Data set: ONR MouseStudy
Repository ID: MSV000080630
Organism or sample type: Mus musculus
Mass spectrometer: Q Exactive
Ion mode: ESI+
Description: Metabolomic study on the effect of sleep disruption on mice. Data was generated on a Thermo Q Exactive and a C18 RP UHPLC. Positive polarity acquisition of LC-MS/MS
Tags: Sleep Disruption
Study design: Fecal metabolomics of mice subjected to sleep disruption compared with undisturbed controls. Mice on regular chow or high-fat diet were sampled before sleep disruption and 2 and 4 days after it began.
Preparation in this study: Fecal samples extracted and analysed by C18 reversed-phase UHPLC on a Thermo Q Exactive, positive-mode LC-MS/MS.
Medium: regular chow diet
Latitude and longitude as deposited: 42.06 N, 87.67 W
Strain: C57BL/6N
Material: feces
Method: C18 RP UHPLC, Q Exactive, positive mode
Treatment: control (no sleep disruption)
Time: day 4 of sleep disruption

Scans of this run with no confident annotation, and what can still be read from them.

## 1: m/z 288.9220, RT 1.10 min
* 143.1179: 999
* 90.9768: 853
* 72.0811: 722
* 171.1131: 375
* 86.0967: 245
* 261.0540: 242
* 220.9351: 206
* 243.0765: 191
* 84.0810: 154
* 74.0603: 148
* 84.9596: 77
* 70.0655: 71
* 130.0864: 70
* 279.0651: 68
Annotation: Reads as inorganic or metal-containing ion. A better scan would help confirm this. (p = 0.78)

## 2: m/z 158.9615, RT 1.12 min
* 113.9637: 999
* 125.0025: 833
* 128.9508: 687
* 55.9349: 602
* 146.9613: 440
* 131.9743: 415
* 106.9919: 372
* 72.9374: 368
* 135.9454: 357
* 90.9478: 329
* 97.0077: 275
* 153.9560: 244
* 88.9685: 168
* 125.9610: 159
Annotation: Reads as inorganic or metal-containing ion. (p = 0.80)

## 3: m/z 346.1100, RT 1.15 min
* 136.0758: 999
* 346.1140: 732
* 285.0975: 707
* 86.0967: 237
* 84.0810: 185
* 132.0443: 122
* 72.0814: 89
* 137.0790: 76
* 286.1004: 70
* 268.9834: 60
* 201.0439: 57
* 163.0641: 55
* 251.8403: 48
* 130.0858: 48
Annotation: Fragments with one fitting formula: 86.0967 C5H12N+, 84.0810 C5H10N+, 72.0814 C4H10N+. Often a marker: 86.0967 (leucine or isoleucine immonium), 84.0810 (lysine or pipecolate immonium); isomers are possible.

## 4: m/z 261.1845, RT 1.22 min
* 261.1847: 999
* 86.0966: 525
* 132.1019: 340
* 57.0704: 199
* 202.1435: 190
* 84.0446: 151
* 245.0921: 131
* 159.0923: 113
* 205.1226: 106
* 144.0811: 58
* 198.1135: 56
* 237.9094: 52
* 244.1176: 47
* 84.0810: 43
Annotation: Losses from the precursor: C4H8 to 205.1226. Fragments with one fitting formula: 86.0966 C5H12N+, 84.0810 C5H10N+, 57.0704 C4H9+. Often a marker: 86.0966 (leucine or isoleucine immonium); isomers are possible.

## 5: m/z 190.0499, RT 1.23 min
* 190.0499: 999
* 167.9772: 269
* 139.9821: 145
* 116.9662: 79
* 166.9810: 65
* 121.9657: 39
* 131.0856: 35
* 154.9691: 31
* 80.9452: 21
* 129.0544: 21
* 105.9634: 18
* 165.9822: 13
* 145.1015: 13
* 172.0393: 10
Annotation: Tentative composition C10H8NO3+.

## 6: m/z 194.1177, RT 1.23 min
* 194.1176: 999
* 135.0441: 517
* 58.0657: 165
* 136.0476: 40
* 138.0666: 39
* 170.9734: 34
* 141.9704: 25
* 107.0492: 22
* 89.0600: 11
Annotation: C11H16NO2+; most likely C11H16NO2 as [M]+. No structure assigned. (p = 0.86).
Assigned peaks: 58.0657 C3H8N+; 107.0492 C7H7O+ (loss of C4H9NO); 135.0441 C8H7O2+ (loss of C3H9N); 194.1176 precursor
Candidates for C11H16NO2 [M]+, with the chance of each: (4-carboxyphenyl)methyl-trimethylazanium, C[N+](C)(C)Cc1ccc(C(=O)O)cc1: 0.56; (3-carboxyphenyl)methyl-trimethylazanium, C[N+](C)(C)Cc1cccc(C(=O)O)c1: 0.06; none of these: 0.38

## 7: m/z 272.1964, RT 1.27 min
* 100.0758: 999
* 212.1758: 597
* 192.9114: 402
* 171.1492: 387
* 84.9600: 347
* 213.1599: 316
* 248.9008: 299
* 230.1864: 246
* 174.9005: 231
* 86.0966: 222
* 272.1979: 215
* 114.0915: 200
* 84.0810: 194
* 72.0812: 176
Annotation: [M+H]+ of C13H25N3O3; best candidate, uncertain: N-[4-[3-acetamidopropyl(acetyl)amino]butyl]acetamide, CC(=O)NCCCCN(CCCNC(C)=O)C(C)=O. (p = 0.55).
Assigned peaks: 72.0812 C4H10N+; 84.0810 C5H10N+; 86.0966 C5H12N+; 100.0758 C5H10NO+; 114.0915 C6H12NO+; 171.1492 C9H19N2O+; 212.1758 C11H22N3O+ (loss of C2H4O2); 213.1599 C11H21N2O2+ (loss of C2H5NO); 230.1864 C11H24N3O2+ (loss of C2H2O); 272.1979 precursor
Candidates for C13H25N3O3 [M+H]+, with the chance of each: N-[4-[3-acetamidopropyl(acetyl)amino]butyl]acetamide, CC(=O)NCCCCN(CCCNC(C)=O)C(C)=O: 0.55; none of these: 0.45

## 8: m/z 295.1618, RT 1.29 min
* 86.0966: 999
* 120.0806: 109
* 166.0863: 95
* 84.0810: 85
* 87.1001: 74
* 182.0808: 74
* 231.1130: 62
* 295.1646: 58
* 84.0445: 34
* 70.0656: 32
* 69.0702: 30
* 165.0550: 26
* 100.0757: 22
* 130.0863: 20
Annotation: Fragments with one fitting formula: 86.0966 C5H12N+, 84.0810 C5H10N+. Often a marker: 86.0966 (leucine or isoleucine immonium); isomers are possible.
